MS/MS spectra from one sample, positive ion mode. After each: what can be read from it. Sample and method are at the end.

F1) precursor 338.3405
m_z:55.020 | y:2.4
m_z:55.053 | y:56.2 | assignment:C4H7+
m_z:57.069 | y:100.0 | assignment:C4H9+
m_z:58.075 | y:7.3
m_z:67.052 | y:4.3
m_z:69.069 | y:47.3 | assignment:C5H9+
m_z:71.088 | y:3.7
m_z:72.044 | y:2.9
m_z:72.088 | y:8.8
m_z:79.053 | y:28.5 | assignment:C6H7+
m_z:81.068 | y:7.9 | assignment:C6H9+
m_z:82.063 | y:8.4 | assignment:C5H8N+
m_z:83.085 | y:26.5 | assignment:C6H11+
m_z:84.084 | y:2.4
m_z:86.062 | y:11.3 | assignment:C4H8NO+
m_z:88.072 | y:10.1
m_z:93.068 | y:46.3 | assignment:C7H9+
m_z:95.086 | y:19.4 | assignment:C7H11+
m_z:97.064 | y:8.7 | assignment:C6H9O+
m_z:97.099 | y:10.1
m_z:100.073 | y:16.3
m_z:109.099 | y:15.6 | assignment:C8H13+
m_z:114.089 | y:7.5
m_z:121.098 | y:20.0
m_z:126.056 | y:8.0
m_z:149.129 | y:3.3
m_z:168.178 | y:7.1
m_z:192.134 | y:7.7
Interpretation: Ion C22H44NO+, likely [M+H]+ of C22H43NO; structure open. Estimated probability 0.78. It comes off at 327 s.

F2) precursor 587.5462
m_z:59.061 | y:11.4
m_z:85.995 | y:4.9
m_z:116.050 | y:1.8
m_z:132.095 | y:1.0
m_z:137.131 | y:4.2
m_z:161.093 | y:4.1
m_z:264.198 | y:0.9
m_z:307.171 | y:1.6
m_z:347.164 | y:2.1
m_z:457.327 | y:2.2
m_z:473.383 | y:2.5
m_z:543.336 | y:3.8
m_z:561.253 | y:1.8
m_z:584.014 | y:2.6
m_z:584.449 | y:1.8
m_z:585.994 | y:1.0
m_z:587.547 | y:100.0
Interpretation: Small ions: 116.050 C8H6N+, 59.061 C2H7N2+. It comes off at 313 s.

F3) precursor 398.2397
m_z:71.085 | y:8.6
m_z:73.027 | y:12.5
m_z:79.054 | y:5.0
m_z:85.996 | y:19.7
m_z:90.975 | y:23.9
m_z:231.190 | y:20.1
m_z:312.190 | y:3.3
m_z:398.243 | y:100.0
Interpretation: Small ions: 73.027 C3H5O2+, 71.085 C5H11+. It comes off at 324 s.

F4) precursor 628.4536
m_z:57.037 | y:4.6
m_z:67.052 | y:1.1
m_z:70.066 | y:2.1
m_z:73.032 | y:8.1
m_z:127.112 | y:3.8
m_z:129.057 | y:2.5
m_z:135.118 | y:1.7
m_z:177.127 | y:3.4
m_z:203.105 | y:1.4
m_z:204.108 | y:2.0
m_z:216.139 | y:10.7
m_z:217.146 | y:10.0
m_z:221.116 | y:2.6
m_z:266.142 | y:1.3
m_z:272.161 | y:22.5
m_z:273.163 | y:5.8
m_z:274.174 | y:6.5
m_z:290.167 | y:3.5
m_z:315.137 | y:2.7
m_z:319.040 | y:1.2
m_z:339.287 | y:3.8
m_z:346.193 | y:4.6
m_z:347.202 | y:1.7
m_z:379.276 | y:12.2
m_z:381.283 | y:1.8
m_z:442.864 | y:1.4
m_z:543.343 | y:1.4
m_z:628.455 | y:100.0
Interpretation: Small ions: 135.118 C10H15+, 70.066 C4H8N+. It comes off at 308 s.

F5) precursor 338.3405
m_z:55.020 | y:16.5
m_z:55.055 | y:100.0 | assignment:C4H7+
m_z:56.020 | y:3.6
m_z:57.070 | y:91.3 | assignment:C4H9+
m_z:67.053 | y:44.4 | assignment:C5H7+
m_z:69.070 | y:48.5 | assignment:C5H9+
m_z:71.082 | y:14.6
m_z:72.080 | y:9.1 | assignment:C4H10N+
m_z:79.057 | y:5.0
m_z:81.067 | y:20.0
m_z:83.054 | y:2.2
m_z:83.085 | y:55.3 | assignment:C6H11+
m_z:88.075 | y:10.4 | assignment:C4H10NO+
m_z:93.070 | y:39.2 | assignment:C7H9+
m_z:95.086 | y:35.8 | assignment:C7H11+
m_z:97.065 | y:16.7 | assignment:C6H9O+
m_z:97.109 | y:3.0
m_z:98.107 | y:17.7
m_z:109.105 | y:6.3
m_z:111.115 | y:25.1 | assignment:C8H15+
m_z:135.119 | y:19.0
m_z:140.114 | y:8.1
m_z:255.133 | y:15.1
m_z:323.163 | y:13.4
Interpretation: Ion C22H44NO+, likely [M+H]+ of C22H43NO; structure open. Estimated probability 0.78. It comes off at 326 s.

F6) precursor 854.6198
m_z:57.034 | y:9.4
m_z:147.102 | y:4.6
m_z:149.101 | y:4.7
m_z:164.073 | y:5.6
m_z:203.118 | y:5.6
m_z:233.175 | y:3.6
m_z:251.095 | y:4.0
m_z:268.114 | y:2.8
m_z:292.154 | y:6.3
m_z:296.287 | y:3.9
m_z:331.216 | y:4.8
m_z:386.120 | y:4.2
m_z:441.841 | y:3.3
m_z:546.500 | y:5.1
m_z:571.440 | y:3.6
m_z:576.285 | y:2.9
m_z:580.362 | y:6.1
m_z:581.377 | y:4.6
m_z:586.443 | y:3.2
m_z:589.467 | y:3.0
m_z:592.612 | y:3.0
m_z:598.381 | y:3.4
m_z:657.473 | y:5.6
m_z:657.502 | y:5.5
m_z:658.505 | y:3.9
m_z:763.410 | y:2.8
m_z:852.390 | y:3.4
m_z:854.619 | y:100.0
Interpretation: Small ions: 57.034 C3H5O+. It comes off at 304 s.

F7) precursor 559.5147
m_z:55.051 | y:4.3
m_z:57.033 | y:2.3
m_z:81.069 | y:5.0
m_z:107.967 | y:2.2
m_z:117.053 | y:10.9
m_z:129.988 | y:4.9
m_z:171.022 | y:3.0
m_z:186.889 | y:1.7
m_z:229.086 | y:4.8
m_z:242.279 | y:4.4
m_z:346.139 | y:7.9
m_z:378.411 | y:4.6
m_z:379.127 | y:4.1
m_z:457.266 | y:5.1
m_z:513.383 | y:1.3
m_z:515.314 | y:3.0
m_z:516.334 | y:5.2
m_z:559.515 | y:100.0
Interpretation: Small ions: 117.053 C5H9O3+, 57.033 C3H5O+. It comes off at 311 s.

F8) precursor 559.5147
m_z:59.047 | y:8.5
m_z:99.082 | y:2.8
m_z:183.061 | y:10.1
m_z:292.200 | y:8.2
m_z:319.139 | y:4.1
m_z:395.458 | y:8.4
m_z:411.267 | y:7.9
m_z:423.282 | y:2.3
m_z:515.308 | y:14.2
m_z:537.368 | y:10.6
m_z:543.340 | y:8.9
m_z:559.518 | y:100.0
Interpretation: Small ions: 99.082 C6H11O+, 59.047 C3H7O+. It comes off at 300 s.

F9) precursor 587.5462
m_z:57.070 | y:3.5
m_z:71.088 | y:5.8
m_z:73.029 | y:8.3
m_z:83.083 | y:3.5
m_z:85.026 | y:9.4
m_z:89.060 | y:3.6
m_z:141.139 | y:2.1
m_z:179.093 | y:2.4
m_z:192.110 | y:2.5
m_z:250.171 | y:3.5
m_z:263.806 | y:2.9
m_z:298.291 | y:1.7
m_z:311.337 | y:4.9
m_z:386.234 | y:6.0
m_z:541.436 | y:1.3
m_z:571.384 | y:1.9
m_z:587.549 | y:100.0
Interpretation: Small ions: 141.139 C8H17N2+, 89.060 C4H9O2+, 73.029 C3H5O2+, 57.070 C4H9+. Possible markers: 89.060 (polyethylene glycol unit). It comes off at 310 s.

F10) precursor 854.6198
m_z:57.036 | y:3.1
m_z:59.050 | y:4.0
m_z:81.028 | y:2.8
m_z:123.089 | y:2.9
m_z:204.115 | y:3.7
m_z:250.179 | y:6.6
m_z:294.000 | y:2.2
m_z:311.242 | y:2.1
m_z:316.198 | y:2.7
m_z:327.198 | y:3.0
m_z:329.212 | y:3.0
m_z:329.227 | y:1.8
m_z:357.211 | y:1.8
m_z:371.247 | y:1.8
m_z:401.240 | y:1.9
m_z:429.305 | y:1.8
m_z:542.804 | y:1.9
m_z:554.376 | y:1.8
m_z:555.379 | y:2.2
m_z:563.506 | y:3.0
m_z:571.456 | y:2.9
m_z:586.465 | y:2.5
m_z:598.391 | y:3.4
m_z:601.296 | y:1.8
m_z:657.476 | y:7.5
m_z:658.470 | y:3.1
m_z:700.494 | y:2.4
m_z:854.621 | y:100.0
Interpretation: Small ions: 59.050 C3H7O+. It comes off at 302 s.

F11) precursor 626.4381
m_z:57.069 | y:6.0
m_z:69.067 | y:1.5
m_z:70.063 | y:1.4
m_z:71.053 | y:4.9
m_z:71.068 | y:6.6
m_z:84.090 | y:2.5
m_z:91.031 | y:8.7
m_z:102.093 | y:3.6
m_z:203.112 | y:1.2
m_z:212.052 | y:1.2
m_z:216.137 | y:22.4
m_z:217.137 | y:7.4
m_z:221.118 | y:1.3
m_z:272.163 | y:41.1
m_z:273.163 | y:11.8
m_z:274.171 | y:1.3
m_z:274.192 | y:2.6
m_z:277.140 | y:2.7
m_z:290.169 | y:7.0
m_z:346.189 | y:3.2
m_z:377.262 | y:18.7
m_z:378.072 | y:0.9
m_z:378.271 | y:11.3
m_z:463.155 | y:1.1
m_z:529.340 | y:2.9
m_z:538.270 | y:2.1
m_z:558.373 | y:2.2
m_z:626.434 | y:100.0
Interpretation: Small ions: 102.093 C5H12NO+, 57.069 C4H9+. It comes off at 299 s.

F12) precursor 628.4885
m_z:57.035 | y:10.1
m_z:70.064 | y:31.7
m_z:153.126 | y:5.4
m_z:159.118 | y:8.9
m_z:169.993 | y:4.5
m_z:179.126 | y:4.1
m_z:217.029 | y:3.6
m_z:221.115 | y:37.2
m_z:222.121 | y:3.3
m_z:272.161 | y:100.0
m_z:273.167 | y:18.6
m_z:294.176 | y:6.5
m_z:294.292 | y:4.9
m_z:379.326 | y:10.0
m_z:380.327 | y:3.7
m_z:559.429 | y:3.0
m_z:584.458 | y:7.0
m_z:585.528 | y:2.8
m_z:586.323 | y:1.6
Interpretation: Small ions: 70.064 C4H8N+, 57.035 C3H5O+. Possible markers: 70.064 (proline immonium). It comes off at 325 s.

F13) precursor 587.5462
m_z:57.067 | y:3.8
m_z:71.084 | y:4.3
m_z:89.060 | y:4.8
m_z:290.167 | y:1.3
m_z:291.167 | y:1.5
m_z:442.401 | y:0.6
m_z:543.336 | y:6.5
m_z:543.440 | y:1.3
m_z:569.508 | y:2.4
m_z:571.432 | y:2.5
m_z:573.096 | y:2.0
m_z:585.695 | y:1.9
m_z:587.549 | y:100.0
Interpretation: Small ions: 89.060 C4H9O2+, 71.084 C5H11+. Possible markers: 89.060 (polyethylene glycol unit). It comes off at 317 s.

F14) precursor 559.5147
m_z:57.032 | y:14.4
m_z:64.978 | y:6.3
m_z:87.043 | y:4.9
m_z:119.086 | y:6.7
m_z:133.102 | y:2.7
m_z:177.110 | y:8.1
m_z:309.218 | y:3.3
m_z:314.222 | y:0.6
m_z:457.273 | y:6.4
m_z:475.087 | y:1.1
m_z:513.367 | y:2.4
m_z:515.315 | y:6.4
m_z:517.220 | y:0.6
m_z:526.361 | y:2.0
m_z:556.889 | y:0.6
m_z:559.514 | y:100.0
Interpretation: Small ions: 87.043 C4H7O2+, 57.032 C3H5O+. It comes off at 316 s.

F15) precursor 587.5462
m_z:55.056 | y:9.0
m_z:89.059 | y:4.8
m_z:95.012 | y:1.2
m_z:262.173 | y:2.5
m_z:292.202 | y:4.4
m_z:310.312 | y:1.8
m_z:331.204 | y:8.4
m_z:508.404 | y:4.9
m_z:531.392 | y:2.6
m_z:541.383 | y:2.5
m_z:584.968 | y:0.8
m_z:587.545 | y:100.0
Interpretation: Small ions: 89.059 C4H9O2+, 55.056 C4H7+. Possible markers: 89.059 (polyethylene glycol unit). It comes off at 318 s.

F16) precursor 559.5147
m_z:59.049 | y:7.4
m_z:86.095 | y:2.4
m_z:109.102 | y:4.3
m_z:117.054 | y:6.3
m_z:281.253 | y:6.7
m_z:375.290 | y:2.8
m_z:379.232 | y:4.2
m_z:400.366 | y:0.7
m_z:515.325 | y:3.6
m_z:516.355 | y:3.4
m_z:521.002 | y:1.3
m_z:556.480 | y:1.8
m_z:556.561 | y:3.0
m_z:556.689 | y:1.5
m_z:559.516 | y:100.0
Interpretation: Small ions: 117.054 C5H9O3+, 109.102 C8H13+, 86.095 C5H12N+, 59.049 C3H7O+. Possible markers: 86.095 (leucine or isoleucine immonium). It comes off at 301 s.

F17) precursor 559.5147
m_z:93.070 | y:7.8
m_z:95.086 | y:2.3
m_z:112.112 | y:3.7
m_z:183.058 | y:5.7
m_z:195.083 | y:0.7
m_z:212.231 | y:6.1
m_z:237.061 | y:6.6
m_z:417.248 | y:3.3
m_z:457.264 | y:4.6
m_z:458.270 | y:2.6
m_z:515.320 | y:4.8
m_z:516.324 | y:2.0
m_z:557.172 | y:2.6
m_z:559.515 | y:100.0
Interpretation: Small ions: 112.112 C7H14N+, 95.086 C7H11+, 93.070 C7H9+. It comes off at 328 s.

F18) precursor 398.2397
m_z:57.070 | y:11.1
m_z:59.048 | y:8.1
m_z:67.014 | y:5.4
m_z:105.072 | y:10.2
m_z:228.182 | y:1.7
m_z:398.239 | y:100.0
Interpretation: Small ions: 59.048 C3H7O+, 57.070 C4H9+. It comes off at 330 s.

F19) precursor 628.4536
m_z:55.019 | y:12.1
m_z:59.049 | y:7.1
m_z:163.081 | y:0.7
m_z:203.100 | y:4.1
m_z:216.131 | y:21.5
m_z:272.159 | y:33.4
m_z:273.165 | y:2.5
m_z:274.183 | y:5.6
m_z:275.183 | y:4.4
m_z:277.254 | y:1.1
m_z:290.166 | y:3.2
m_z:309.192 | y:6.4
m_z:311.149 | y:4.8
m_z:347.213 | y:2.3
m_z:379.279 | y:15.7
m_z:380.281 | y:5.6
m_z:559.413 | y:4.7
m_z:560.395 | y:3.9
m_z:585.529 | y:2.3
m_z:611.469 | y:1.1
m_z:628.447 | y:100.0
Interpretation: Neutral losses: C5H8 to 560.395. Small ions: 59.049 C3H7O+, 55.019 C3H3O+. It comes off at 311 s.

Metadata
Listed for the study as a whole: Scopulariopsis sp, Beauveria sp.
MS platform: 6545 Quadrupole Time-of-Flight
Preparation in this study: Fungal cultures on agar, extracted with ethyl acetate, analysed by LC-MS/MS on a 6545 Q-TOF (positive mode) for GNPS networking.
Strain: CMB-F638
Extract: ethyl acetate
Material: fungal culture extract
Project: FISH LIBRARY Lipodepsipeptides
